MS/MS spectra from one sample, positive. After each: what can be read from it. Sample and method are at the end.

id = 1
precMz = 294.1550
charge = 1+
| 87.0442 | 1000 | (C4H7O2+)
| 105.0548 | 347 | (C4H9O3+)
| 155.0705 | 334 | (C8H11O3+)
| 173.0811 | 321 | (C8H13O4+)
| 191.0916 | 247 | (C8H15O5+)
| 259.1169 | 65 |
| 276.1244 | 30 |
| 276.1610 | 31 |
| 277.1259 | 23 |
END
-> [M+NH4]+ of C12H20O7; best candidate, uncertain: 3R-[3R-(3R-Hydroxybutyryloxy)-butyryloxy)buteric acid, CC(O)CC(=O)OC(C)CC(=O)OC(C)CC(=O)O. Retention 5.1 min.
Candidates for C12H20O7 [M+NH4]+, with the chance of each: 3R-[3R-(3R-Hydroxybutyryloxy)-butyryloxy)buteric acid, CC(O)CC(=O)OC(C)CC(=O)OC(C)CC(=O)O, p=70% | none of these, p=30%

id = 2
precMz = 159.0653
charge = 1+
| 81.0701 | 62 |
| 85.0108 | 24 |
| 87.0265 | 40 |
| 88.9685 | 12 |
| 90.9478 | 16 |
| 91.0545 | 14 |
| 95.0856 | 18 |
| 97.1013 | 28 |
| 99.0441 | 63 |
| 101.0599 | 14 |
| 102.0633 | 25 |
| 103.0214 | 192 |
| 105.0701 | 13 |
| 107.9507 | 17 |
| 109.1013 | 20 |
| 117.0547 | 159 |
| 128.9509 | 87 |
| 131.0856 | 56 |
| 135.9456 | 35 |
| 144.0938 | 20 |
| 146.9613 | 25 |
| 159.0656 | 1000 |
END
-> Likely formula C7H10O4 ([M+H]+, ion C7H11O4+). Retention 5.0 min.

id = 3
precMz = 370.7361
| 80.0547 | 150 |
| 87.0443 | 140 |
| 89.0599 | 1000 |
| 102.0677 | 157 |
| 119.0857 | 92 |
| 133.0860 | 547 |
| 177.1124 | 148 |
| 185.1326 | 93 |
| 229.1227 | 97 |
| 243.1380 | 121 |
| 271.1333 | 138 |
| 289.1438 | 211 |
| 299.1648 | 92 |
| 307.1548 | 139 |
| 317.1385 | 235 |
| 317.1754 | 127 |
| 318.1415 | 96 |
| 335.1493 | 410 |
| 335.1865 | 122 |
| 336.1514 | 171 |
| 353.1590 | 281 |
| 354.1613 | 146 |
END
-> Low-mass fragments fit 133.0860 C6H13O3+, 119.0857 C9H11+, 89.0599 C4H9O2+, 87.0443 C4H7O2+. Often a marker: 133.0860 (polyethylene glycol unit), 89.0599 (polyethylene glycol unit); isomers are possible. Retention 5.0 min.

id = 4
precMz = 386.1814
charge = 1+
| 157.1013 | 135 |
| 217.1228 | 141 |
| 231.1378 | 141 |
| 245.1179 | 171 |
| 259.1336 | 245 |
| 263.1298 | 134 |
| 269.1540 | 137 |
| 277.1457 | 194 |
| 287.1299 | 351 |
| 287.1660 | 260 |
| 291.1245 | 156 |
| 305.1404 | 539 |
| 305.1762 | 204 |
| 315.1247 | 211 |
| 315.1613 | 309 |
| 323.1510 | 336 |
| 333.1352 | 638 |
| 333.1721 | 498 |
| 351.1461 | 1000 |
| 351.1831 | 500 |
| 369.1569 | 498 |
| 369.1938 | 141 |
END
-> Composition C18H28NO8+; not identified further. This scan alone may not settle the call. Retention 5.0 min.

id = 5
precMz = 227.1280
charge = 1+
| 81.0702 | 156 | (C6H9+)
| 93.0700 | 168 | (C7H9+)
| 95.0857 | 137 | (C7H11+)
| 97.1013 | 258 | (C7H13+)
| 99.0442 | 140 | (C5H7O2+)
| 100.1122 | 912 |
| 107.0857 | 299 | (C8H11+)
| 109.0650 | 300 | (C7H9O+)
| 109.1013 | 168 | (C8H13+)
| 121.1013 | 302 |
| 123.0805 | 360 | (C8H11O+)
| 125.0962 | 499 | (C8H13O+)
| 135.0805 | 183 | (C9H11O+ (C3H8O3 lost))
| 149.0963 | 252 | (C10H13O+ (C2H6O3 lost))
| 151.0758 | 174 | (C9H11O2+ (C3H8O2 lost))
| 163.1119 | 146 | (C11H15O+ (CH2O2 + H2O lost))
| 167.1069 | 195 | (C10H15O2+ (C2H4O2 lost))
| 189.1124 | 185 | (C9H17O4+ (C3H2 lost))
| 191.1068 | 182 | (C12H15O2+ (2 H2O lost))
| 209.1171 | 202 | (C12H17O3+ (H2O lost))
| 209.1669 | 264 |
| 227.1278 | 1000 | (C12H19O4+ precursor)
END
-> Likely formula C12H18O4 ([M+H]+, ion C12H19O4+). Retention 5.1 min.

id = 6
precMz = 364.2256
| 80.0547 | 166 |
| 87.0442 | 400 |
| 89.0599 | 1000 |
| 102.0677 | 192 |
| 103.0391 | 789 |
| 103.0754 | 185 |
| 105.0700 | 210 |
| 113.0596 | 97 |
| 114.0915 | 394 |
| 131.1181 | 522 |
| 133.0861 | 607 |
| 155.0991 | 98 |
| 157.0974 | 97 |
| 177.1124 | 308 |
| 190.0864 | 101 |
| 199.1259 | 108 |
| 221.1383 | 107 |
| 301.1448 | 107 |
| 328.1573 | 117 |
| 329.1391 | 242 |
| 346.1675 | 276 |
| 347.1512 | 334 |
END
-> Low-mass fragments fit 157.0974 C7H13N2O2+, 133.0861 C6H13O3+, 131.1181 C6H15N2O+, 114.0915 C6H12NO+, 113.0596 C6H9O2+, 105.0700 C8H9+, 103.0754 C5H11O2+, 103.0391 C4H7O3+, 89.0599 C4H9O2+, 87.0442 C4H7O2+. Often a marker: 133.0861 (polyethylene glycol unit), 89.0599 (polyethylene glycol unit); isomers are possible. Retention 5.0 min.

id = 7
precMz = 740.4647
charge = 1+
| 87.0442 | 195 | (C4H7O2+)
| 89.0599 | 1000 | (C4H9O2+ (piece *CCOCCO))
| 131.0704 | 49 | (C6H11O3+)
| 133.0861 | 591 | (C6H13O3+ (piece *CCOCCOCCO))
| 175.0971 | 28 |
| 177.1124 | 133 | (C8H17O4+ (piece *CCOCCOCCOCCO))
| 221.1389 | 22 |
END
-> Likely HO-PEG16-OH, OCCOCCOCCOCCOCCOCCOCCOCCOCCOCCOCCOCCOCCOCCOCCOCCO (C32H66O17, [M+NH4]+). Retention 5.0 min.
Candidates for C32H66O17 [M+NH4]+, with the chance of each: HO-PEG16-OH, OCCOCCOCCOCCOCCOCCOCCOCCOCCOCCOCCOCCOCCOCCOCCOCCO, p=84% | none of these, p=16%

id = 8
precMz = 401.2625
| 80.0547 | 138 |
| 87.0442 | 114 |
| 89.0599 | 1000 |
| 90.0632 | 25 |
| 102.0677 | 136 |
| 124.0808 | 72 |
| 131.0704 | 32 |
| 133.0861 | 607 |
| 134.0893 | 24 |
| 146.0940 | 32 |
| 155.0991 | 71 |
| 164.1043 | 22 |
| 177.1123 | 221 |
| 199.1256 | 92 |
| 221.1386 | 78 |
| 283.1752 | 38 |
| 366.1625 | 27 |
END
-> Low-mass fragments fit 133.0861 C6H13O3+, 89.0599 C4H9O2+, 87.0442 C4H7O2+. Often a marker: 133.0861 (polyethylene glycol unit), 89.0599 (polyethylene glycol unit); isomers are possible. Retention 5.1 min.

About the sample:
Source given for the study: environmental samples
Mass spectrometer: Q Exactive
Study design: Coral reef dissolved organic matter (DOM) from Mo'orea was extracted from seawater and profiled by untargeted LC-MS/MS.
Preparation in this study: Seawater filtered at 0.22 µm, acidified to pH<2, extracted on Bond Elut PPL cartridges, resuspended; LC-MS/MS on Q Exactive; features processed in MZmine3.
Setting: coral reef, Mo'orea
Method: Q Exactive LC-MS/MS, PPL extract
Material: seawater DOM (PPL extract)
Data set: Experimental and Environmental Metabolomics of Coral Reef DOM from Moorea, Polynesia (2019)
